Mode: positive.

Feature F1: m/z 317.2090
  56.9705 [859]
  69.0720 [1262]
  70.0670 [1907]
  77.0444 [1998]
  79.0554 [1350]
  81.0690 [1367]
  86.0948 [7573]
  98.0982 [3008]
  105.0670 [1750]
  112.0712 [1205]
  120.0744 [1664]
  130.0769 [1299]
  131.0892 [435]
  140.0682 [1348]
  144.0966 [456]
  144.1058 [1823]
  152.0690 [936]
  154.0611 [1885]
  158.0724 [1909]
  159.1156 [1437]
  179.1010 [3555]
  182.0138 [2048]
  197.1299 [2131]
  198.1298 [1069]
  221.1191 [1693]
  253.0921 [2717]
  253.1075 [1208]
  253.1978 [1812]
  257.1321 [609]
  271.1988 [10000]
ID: Tentative composition C15H29N2O5+. This spectrum alone may not be enough to confirm it. Eluted at 726 s.

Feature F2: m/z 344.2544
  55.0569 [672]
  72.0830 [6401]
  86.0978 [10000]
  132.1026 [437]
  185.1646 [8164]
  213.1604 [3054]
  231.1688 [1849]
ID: Tentative composition C17H34N3O4+. This spectrum alone may not be enough to confirm it. Eluted at 726 s.

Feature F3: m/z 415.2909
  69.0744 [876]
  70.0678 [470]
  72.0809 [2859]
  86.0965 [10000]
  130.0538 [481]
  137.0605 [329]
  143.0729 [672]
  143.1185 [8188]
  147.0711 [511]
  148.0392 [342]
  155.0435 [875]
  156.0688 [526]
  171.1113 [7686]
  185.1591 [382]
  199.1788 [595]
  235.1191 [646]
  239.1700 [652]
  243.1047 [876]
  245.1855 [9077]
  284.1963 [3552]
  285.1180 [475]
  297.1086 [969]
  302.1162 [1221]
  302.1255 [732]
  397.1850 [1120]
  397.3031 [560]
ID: [M+H]+ of C20H38N4O5; a weak lead is CC(C)CC(NC(=O)C(CC(C)C)NC(=O)C(NC(=O)C(C)N)C(C)C)C(=O)O or something close to it. Likely class: Polypeptides. (p = 0.51). Eluted at 731 s.
Assigned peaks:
72.0809 C4H10N+
86.0965 C5H12N+
143.1185 C7H15N2O+
239.1700 C8H23N4O4+ (C12H16O lost)
245.1855 C12H25N2O3+ (C8H14N2O2 lost)
284.1963 C14H26N3O3+ (C6H13NO2 lost)

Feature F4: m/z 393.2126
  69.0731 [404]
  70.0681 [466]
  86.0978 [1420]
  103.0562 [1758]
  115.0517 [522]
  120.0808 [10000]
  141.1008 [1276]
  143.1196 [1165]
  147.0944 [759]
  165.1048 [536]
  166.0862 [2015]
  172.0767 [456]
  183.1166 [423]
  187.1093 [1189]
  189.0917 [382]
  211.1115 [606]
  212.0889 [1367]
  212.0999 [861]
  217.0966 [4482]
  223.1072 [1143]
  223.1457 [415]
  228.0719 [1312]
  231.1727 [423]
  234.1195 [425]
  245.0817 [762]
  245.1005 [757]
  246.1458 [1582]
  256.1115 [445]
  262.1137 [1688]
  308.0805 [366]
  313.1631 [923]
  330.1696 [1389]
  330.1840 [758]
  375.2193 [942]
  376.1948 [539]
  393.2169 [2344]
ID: C19H29N4O5+; most likely C19H28N4O5 as [M+H]+. No structure assigned. (p = 0.81). Eluted at 732 s.
Assigned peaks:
120.0808 C8H10N+
166.0862 C9H12NO2+
172.0767 C11H10NO+
183.1166 C14H15+
187.1093 C11H13N3+•
211.1115 C15H15O+ (C4H14N4O4 lost)
212.0889 C8H12N4O3+•
217.0966 C12H13N2O2+ (C7H16N2O3 lost)
223.1072 C11H15N2O3+ (C8H14N2O2 lost)
223.1457 C12H19N2O2+ (C7H10N2O3 lost)
245.0817 C14H13O4+ (C5H16N4O lost)
246.1458 C10H20N3O4+ (C9H9NO lost)
393.2169 C19H29N4O5+ (precursor)
Ranked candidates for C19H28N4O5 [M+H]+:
Phe-Asn-Ile, CCC(C)C(NC(=O)C(CC(N)=O)NC(=O)C(N)Cc1ccccc1)C(=O)O: 6%
CC(C)CC(NC(=O)C(Cc1ccccc1)NC(=O)CNC(=O)CN)C(=O)O: 6%
none of these: 88%

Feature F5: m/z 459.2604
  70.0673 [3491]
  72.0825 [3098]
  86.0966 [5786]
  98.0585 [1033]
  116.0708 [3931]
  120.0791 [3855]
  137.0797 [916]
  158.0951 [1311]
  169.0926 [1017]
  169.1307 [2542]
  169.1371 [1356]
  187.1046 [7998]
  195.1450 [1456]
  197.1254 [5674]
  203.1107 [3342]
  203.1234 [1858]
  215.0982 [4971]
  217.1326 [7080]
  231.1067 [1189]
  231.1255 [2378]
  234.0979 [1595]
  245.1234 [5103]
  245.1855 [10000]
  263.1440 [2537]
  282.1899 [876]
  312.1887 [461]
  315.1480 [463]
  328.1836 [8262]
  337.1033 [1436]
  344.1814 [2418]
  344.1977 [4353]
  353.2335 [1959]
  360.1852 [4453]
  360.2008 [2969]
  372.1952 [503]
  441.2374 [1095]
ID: Tentative composition C24H35N4O5+. (p = 0.57). Eluted at 732 s.
Assigned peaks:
86.0966 C5H12N+
116.0708 C5H10NO2+
195.1450 C6H19N4O3+
197.1254 C5H17N4O4+
217.1326 C13H17N2O+
245.1234 C9H17N4O4+
245.1855 C12H25N2O3+
263.1440 C19H19O+ (C5H16N4O4 lost)
315.1480 C21H19N2O+ (C3H16N2O4 lost)
344.1977 C19H26N3O3+ (C5H9NO2 lost)
360.1852 C23H24N2O2+•

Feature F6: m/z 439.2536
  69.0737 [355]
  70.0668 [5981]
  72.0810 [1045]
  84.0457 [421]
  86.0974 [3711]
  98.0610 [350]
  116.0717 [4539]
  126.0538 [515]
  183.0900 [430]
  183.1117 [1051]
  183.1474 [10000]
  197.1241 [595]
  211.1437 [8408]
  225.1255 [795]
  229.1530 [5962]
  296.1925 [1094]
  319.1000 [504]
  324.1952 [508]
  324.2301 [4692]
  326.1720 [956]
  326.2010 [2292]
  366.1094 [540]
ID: C21H35N4O6+; most likely C21H34N4O6 as [M+H]+. No structure assigned. (p = 0.93). Eluted at 735 s.
Assigned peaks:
72.0810 C4H10N+
86.0974 C5H12N+
116.0717 C5H10NO2+
183.1117 C9H15N2O2+
197.1241 C5H17N4O4+
211.1437 C11H19N2O2+
229.1530 C11H21N2O3+
326.1720 C15H24N3O5+ (C6H11NO lost)
326.2010 C20H26N2O2+•

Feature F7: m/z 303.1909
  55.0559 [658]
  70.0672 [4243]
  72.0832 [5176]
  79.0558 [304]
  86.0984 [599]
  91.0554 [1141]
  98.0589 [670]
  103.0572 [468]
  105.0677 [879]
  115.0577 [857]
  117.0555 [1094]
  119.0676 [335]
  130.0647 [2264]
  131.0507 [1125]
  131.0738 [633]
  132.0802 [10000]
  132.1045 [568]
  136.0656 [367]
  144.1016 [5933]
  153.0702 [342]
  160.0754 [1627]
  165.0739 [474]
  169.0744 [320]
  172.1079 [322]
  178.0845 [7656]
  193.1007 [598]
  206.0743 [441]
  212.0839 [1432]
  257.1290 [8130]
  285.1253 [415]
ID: By mass alone: 91.0554 C7H7+. No confident formula. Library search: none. Eluted at 737 s.

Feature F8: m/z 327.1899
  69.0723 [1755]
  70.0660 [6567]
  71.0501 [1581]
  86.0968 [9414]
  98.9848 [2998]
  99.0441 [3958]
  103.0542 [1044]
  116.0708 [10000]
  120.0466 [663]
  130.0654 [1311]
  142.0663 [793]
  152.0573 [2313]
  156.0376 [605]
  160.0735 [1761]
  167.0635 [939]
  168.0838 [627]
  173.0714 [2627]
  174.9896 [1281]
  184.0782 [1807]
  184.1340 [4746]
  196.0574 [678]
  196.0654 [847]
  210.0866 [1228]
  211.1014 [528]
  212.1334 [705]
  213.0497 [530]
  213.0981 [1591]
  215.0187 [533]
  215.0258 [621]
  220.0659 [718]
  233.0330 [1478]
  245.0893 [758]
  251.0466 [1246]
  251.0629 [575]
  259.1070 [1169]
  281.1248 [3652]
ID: C16H27N2O5+; most likely C16H26N2O5 as [M+H]+. No structure assigned. Likely class: Carboxylic acids and derivatives. This scan alone may not settle the call. (p = 0.82). Eluted at 737 s.
Assigned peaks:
70.0660 C4H8N+
71.0501 C4H7O+
86.0968 C5H12N+
99.0441 C5H7O2+
103.0542 C8H7+
116.0708 C5H10NO2+
130.0654 C9H8N+ (C7H19NO5 lost)
142.0663 C10H8N+ (C6H19NO5 lost)
152.0573 C7H8N2O2+•
173.0714 C10H9N2O+ (C6H18O4 lost)
184.1340 C10H18NO2+ (C6H9NO3 lost)
213.0497 C8H9N2O5+ (C8H18 lost)
213.0981 C10H15NO4+•
281.1248 C14H19NO5+•

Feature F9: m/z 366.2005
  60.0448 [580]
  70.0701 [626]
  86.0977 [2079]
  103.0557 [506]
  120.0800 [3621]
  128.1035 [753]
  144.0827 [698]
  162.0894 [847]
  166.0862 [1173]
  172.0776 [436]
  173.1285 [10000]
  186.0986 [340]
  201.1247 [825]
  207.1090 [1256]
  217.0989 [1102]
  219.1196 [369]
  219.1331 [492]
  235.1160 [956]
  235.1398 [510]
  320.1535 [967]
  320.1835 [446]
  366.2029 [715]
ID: [M+H]+ of C18H27N3O5; a weak lead is Ser-Leu-Phe, CC(C)CC(NC(=O)C(N)CO)C(=O)NC(Cc1ccccc1)C(=O)O or something close to it. Likely class: Polypeptides. (p = 0.52). Eluted at 737 s.
Assigned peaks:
60.0448 C2H6NO+
120.0800 C8H10N+
166.0862 C9H12NO2+
173.1285 C8H17N2O2+ (C10H11NO3 lost)
201.1247 C9H17N2O3+ (C9H11NO2 lost)
219.1331 C9H19N2O4+ (C9H9NO lost)
366.2029 C18H28N3O5+ (precursor)
Ranked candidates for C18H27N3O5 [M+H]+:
Ser-Leu-Phe, CC(C)CC(NC(=O)C(N)CO)C(=O)NC(Cc1ccccc1)C(=O)O: 26%
Ser-Ile-Phe, CCC(C)C(NC(=O)C(N)CO)C(=O)NC(Cc1ccccc1)C(=O)O: 7%
none of these: 67%

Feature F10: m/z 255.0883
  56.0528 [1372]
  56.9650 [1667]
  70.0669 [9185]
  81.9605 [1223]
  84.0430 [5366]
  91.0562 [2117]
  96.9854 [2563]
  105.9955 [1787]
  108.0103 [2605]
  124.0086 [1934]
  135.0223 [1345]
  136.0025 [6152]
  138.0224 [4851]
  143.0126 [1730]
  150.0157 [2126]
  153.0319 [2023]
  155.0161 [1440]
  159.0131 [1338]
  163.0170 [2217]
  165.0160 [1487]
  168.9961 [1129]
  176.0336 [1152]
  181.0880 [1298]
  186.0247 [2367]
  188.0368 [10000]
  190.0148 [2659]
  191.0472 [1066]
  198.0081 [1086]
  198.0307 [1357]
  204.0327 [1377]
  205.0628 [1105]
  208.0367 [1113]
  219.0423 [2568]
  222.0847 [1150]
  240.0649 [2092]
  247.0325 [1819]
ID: Precursor loses C2H2O3 to 181.0880. No confident formula. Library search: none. Eluted at 738 s.

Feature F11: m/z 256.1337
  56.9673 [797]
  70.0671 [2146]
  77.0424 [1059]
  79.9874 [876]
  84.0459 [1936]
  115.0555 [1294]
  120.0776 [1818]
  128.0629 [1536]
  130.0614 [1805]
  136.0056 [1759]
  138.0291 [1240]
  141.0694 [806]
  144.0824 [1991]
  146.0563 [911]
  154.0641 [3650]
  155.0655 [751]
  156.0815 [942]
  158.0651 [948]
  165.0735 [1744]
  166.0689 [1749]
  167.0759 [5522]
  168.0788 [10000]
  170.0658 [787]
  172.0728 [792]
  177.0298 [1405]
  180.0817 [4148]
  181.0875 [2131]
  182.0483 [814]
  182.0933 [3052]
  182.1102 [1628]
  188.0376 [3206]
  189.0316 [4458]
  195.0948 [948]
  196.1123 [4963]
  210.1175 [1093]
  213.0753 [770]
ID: Tentative composition C16H18NO2+. Much of the strong signal is not assigned to this ion. Eluted at 738 s.

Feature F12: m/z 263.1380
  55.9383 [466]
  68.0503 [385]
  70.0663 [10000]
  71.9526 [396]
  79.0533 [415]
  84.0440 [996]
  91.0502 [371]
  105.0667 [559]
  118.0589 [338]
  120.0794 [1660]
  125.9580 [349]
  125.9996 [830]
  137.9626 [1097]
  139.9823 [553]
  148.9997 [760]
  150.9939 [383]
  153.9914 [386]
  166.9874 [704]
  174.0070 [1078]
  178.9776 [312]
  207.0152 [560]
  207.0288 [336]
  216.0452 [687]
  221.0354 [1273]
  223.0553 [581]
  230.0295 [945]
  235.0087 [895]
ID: C14H19N2O3+; most likely C14H18N2O3 as [M+H]+. No structure assigned. This scan alone may not settle the call. (p = 0.76). Eluted at 740 s.
Assigned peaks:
70.0663 C4H8N+ (C10H11NO3 lost)
79.0533 C6H7+ (C8H12N2O3 lost)
84.0440 C4H6NO+ (C10H13NO2 lost)
105.0667 C3H9N2O2+ (C11H10O lost)

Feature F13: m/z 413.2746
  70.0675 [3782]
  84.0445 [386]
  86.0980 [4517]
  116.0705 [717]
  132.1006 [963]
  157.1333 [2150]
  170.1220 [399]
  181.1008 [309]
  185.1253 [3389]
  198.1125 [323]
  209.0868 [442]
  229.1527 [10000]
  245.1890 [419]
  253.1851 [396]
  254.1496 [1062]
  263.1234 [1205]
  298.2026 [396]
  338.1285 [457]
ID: Tentative composition C20H37N4O5+. This scan alone may not settle the call. Eluted at 740 s.

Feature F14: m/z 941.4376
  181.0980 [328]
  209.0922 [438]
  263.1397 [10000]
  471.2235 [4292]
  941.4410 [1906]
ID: Tentative composition C48H61N8O12+. (p = 0.90). Eluted at 740 s.
Assigned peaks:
209.0922 C10H13N2O3+
263.1397 C14H19N2O3+
941.4410 C48H61N8O12+ (precursor)
Ranked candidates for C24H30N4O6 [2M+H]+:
O=C1CCC(C(=O)N2CCCC2C(=O)NC(Cc2ccccc2)C(=O)N2CCCC2C(=O)O)N1 (in silico): 12%
O=C1CCC(C(=O)N2CCCC2C(=O)N2CCCC2C(=O)NC(Cc2ccccc2)C(=O)O)N1 (in silico): 4%
CC=C(NC(=O)C1CCCN1C=O)C(=O)N1CCCC1C(=O)NC(Cc1ccccc1)C(=O)O (in silico): 4%
none of these: 80%

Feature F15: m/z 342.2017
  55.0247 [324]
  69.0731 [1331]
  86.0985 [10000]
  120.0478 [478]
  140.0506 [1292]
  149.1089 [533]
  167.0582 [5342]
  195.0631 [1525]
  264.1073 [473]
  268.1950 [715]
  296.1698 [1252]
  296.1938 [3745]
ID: Tentative composition C16H28N3O5+. This spectrum alone may not be enough to confirm it. Eluted at 741 s.

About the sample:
Source given for the study: vinegar
MS platform: Agilent 5977B,  TripleTOF5600
Run details: material: commercial vinegar
Data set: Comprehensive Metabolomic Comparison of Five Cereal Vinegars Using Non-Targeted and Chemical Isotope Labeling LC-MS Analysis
